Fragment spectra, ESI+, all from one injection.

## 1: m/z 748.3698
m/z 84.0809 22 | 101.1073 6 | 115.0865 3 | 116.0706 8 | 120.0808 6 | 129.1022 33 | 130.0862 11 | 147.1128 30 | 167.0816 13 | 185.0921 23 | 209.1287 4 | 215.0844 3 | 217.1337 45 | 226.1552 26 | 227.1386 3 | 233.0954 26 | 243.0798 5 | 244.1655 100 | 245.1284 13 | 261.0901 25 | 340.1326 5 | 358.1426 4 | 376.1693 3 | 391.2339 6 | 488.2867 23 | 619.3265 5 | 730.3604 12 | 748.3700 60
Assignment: Likely CSCCC(NC(=O)C(N)CCC(=O)O)C(=O)N1CCCC1C(=O)NC(Cc1ccccc1)C(=O)N1CCCC1C(=O)NC(CCCCN)C(=O)O or a close isomer (C35H53N7O9S, [M+H]+). Class: Polypeptides. (p = 0.78). RT = 129 s.
Chance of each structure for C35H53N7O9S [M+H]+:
- CSCCC(NC(=O)C(N)CCC(=O)O)C(=O)N1CCCC1C(=O)NC(Cc1ccccc1)C(=O)N1CCCC1C(=O)NC(CCCCN)C(=O)O 0.78
- none of these 0.22
Peaks:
- 748.3700 = precursor
- 730.3604 = C35H52N7O8S+
- 619.3265 = C30H47N6O6S+
- 261.0901 = C10H17N2O4S+
- 245.1284 = C14H17N2O2+
- 244.1655 = C11H22N3O3+
- 226.1552 = C11H20N3O2+
- 217.1337 = C13H17N2O+
- 209.1287 = C11H17N2O2+
- 185.0921 = C8H13N2O3+
- 167.0816 = C8H11N2O2+
- 147.1128 = C6H15N2O2+
- 130.0862 = C6H12NO2+
- 129.1022 = C6H13N2O+
- 120.0808 = C8H10N+
- 116.0706 = C5H10NO2+
- 101.1073 = C5H13N2+
- 84.0809 = C5H10N+

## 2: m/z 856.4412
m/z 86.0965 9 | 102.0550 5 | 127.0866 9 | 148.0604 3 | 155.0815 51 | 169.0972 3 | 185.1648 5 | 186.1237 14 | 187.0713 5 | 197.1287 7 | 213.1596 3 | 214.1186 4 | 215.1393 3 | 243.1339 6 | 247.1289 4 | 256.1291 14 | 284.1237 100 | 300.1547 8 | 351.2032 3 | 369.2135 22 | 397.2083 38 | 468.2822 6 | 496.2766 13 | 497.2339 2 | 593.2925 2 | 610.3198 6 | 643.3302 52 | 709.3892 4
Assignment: C37H62N9O14+; most likely C37H61N9O14 as [M+H]+. No structure assigned. Class: Carboxylic acids and derivatives. (p = 0.81). RT = 130 s.
Peaks:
- 643.3302 = C28H47N6O11+
- 300.1547 = C13H22N3O5+
- 284.1237 = C12H18N3O5+
- 256.1291 = C11H18N3O4+
- 243.1339 = C11H19N2O4+
- 214.1186 = C9H16N3O3+
- 197.1287 = C10H17N2O2+
- 187.0713 = C7H11N2O4+
- 186.1237 = C8H16N3O2+
- 185.1648 = C10H21N2O+
- 155.0815 = C7H11N2O2+
- 127.0866 = C6H11N2O+
- 102.0550 = C4H8NO2+
- 86.0965 = C5H12N+

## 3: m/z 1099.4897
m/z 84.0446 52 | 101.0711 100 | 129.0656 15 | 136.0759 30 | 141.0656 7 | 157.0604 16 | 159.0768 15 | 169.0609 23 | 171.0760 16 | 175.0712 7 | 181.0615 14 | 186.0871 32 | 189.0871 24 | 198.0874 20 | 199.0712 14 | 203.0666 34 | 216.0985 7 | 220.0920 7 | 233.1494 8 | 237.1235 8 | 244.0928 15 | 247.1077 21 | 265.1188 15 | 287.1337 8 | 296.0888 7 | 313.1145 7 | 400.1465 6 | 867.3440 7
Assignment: Small ions: 171.0760 C7H11N2O3+, 169.0609 C7H9N2O3+, 159.0768 C6H11N2O3+, 157.0604 C6H9N2O3+, 141.0656 C6H9N2O2+, 136.0759 C8H10NO+, 129.0656 C5H9N2O2+, 101.0711 C4H9N2O+, 84.0446 C4H6NO+. Formula: undetermined. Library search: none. RT = 131 s

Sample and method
Organism: Bacillus subtilis
MS platform: Q-Exactive
Study design: LC-MS/MS data from Bacillus subtilis cultures used as test data for an MZmine and GNPS tutorial. The design compares a wild type with a surfactin (srf) knockout and a post-interaction sample.
Sample: genotype: wild type
Dataset: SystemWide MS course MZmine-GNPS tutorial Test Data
